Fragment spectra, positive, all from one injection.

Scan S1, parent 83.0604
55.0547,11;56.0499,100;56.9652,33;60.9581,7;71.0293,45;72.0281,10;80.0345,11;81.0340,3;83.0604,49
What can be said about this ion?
Composition C4H7N2+; not identified further. This scan alone may not settle the call. It comes off at 0.2 min.

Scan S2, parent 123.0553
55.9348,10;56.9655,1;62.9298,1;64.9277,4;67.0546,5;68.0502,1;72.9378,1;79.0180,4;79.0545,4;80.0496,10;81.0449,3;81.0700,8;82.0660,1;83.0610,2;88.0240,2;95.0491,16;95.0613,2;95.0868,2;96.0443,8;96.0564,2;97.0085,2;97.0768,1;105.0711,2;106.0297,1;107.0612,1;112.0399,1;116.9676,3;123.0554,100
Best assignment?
Ion C6H7N2O+, likely [M+H]+ of C6H6N2O; structure open. It comes off at 0.1 min.

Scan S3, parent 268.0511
82.9452,5;96.9218,13;98.9190,11;112.8958,18;114.8932,34;116.8910,29;122.0713,12 [C6H8N3+ (loss of C3H7KO2S)];132.9874,12;135.0029,5;136.0619,7;150.9769,37 [C3H2KN3O2+•];164.9301,15;164.9884,100 [C5H6KN2S+ (loss of C4H9NO2)];165.9921,8;166.9853,9;180.9042,9;180.9833,62 [C5H6KN2OS+ (loss of C4H9NO)];194.0140,12 [C6H9KN3S+ (loss of C3H6O2)];196.8782,32;201.9342,10;208.0316,10 [C7H11KN3S+ (loss of C2H4O2)];208.9781,9 [C6H6KN2O2S+ (loss of C3H9N)];209.0381,7;209.0895,7;209.9964,8;224.0619,16 [C8H15KN3S+ (loss of CO2)];231.9382,8;268.0511,98 [precursor]
What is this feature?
Tentatively Ergothioneine, C[N+](C)(C)C(Cc1cnc([S-])[nH]1)C(=O)O (C9H15N3O2S, [M+K]+). Likely class: Carboxylic acids and derivatives. Another ion of the same compound would help confirm this. It comes off at 0.3 min.

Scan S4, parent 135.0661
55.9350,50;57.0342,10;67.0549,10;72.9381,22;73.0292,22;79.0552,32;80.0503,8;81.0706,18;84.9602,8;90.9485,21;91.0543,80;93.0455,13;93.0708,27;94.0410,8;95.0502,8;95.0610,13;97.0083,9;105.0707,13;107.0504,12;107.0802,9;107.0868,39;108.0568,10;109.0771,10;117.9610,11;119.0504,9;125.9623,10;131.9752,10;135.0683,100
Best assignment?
Fragments with one fitting formula: 91.0543 C7H7+, 81.0706 C6H9+, 80.0503 C5H6N+, 73.0292 C3H5O2+, 67.0549 C5H7+, 57.0342 C3H5O+. It comes off at 0.2 min.

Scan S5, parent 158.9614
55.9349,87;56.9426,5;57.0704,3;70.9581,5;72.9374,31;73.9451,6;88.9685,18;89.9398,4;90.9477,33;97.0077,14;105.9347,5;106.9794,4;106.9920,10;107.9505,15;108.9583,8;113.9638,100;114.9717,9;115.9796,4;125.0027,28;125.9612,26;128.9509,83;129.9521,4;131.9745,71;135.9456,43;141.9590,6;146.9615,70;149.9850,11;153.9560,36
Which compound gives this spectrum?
Likely inorganic or metal-containing ion. It comes off at 0.2 min.

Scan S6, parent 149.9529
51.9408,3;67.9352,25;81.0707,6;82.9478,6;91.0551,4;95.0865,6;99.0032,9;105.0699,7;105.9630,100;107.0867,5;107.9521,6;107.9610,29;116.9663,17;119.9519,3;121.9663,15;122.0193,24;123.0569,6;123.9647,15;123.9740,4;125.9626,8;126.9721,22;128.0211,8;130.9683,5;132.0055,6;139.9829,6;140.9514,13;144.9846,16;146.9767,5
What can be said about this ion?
Likely inorganic or metal-containing ion. It comes off at 0.1 min.

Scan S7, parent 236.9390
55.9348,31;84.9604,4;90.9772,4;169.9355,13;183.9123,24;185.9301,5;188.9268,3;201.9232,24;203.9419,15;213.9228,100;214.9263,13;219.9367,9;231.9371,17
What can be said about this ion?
Likely inorganic or metal-containing ion. It comes off at 0.2 min.

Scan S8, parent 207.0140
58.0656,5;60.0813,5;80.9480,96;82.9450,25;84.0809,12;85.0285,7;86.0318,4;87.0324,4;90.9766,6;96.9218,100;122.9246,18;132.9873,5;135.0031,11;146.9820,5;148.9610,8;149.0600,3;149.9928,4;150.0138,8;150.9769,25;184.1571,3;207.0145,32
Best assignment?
Best ion formula, uncertain: C5H9KN2NaO3+. Another ion of the same compound would help confirm this. Much of the strong signal is not assigned to this ion. It comes off at 0.3 min.

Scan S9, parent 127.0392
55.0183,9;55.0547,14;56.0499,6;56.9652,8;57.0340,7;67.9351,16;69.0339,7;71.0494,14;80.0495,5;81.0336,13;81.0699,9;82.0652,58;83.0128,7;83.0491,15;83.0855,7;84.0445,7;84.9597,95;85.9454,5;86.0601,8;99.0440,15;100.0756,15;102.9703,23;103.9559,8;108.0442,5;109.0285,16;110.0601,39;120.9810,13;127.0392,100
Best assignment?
Best ion formula, uncertain: C6H7O3+. Much of the strong signal is not assigned to this ion. It comes off at 0.2 min.

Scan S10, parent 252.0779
112.8958,43;114.8932,24;116.8911,48;135.0030,25 [C3H2N3NaO2+•];140.0684,25 [C5H11NNaO2+ (loss of C4H4N2S)];149.0145,85 [C5H6N2NaS+ (loss of C4H9NO2)];164.9301,5;165.0094,100 [C5H6N2NaOS+ (loss of C4H9NO)];166.0125,6;178.0263,8;178.0436,57 [C8H8N3S+ (loss of CH7NaO2)];180.0035,15;180.9040,33;185.9601,17;192.0569,21 [C7H11N3NaS+ (loss of C2H4O2)];193.0042,11 [C6H6N2NaO2S+ (loss of C3H9N)];193.0646,12;194.0224,5;195.9776,6;208.0565,5;208.0880,47 [C8H15N3NaS+ (loss of CO2)];209.0920,6;210.0488,5;214.0062,5;215.9650,11;221.0283,6;236.0285,5;252.0774,88 [precursor]
What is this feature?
[M+Na]+ of C9H15N3O2S, probably Ergothioneine, C[N+](C)(C)C(Cc1cnc([S-])[nH]1)C(=O)O. Another ion of the same compound would help confirm this. It comes off at 0.3 min.

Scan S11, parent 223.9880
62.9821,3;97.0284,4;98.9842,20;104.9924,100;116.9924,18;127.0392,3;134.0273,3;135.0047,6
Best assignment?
Likely inorganic or metal-containing ion. This scan alone may not settle the call. It comes off at 0.3 min.

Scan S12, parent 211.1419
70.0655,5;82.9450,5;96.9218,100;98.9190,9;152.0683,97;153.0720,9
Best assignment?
Best ion formula, uncertain: C9H20N2NaO2+. Much of the strong signal is not assigned to this ion. It comes off at 0.3 min.

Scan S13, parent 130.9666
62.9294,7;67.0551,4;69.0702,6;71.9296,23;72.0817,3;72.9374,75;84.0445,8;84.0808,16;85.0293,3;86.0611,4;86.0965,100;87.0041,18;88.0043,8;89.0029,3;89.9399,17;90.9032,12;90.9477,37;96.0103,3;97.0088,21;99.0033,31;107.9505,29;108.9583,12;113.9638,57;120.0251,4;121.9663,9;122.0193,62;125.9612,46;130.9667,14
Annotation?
Reads as iron adduct ion (FeC2H5NO2+). It comes off at 0.2 min.

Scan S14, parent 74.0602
51.0579,5;56.0500,61 [C3H6N+ (loss of H2O)];56.9653,5;57.0340,29 [C3H5O+ (loss of NH3)];57.0452,4;58.0292,5 [C2H4NO+ (loss of CH4)];58.9987,4;59.5215,17;60.0224,3;60.5207,4;67.0550,3;68.5266,7;69.5260,3;71.0294,12;72.0287,3;74.0603,100 [precursor]
What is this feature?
Ion C3H8NO+, likely [M+H]+ of C3H7NO; structure open. This scan alone may not settle the call. It comes off at 0.3 min.
Possible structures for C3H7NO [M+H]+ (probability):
- 17% Propanamide, CCC(N)=O
- 9% N-Methylacetamide, CNC(C)=O
- 5% Aminoacetone, CC(=O)CN
- 5% 1-aminoprop-1-en-1-ol, CC=C(N)O
- 5% 2-methylaziridin-2-ol, CC1(O)CN1
- 59% something else

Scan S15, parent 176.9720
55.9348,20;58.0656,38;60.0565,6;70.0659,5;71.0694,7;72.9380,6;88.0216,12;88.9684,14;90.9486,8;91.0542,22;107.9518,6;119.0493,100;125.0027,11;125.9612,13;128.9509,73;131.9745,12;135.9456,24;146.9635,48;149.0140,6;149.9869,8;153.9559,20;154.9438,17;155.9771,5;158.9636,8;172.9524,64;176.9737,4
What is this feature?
Likely inorganic or metal-containing ion. It comes off at 0.3 min.

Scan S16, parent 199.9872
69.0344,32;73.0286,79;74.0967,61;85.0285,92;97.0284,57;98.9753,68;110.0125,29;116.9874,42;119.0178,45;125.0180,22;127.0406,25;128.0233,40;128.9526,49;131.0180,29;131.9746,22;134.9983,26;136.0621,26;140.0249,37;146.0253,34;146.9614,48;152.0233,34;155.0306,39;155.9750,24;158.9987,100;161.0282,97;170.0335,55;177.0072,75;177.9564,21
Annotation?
Likely inorganic or metal-containing ion. This scan alone may not settle the call. It comes off at 0.3 min.

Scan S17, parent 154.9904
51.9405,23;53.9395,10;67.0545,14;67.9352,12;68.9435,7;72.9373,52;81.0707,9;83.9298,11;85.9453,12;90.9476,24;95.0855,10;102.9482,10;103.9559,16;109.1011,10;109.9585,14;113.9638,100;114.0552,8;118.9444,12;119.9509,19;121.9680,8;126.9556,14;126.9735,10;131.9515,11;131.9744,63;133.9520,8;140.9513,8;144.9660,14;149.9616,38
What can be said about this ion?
Likely inorganic or metal-containing ion. It comes off at 0.1 min.

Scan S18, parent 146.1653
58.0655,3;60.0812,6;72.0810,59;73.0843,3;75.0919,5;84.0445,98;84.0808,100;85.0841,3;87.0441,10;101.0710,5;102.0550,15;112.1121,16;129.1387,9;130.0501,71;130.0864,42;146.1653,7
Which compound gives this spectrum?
Composition C7H20N3+; not identified further. Much of the strong signal is not assigned to this ion. It comes off at 0.4 min.

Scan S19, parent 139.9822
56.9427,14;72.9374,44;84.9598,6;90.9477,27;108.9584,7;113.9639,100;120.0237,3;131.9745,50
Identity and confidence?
Likely inorganic or metal-containing ion. It comes off at 0.2 min.

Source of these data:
Organism: Mus musculus
Acquired on: Q-Exactive
Preparation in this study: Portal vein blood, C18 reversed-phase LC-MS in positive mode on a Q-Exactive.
Time: 4 weeks
Latitude and longitude as deposited: 32.84 N, 117.26 W
Method: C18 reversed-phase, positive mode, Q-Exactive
Medium: high-fat diet
Genotype: LDLR knockout
Material: portal vein blood
Treatment: intermittent hypoxia (IHH)
Study: Mouse Blood Metabolites
Accession: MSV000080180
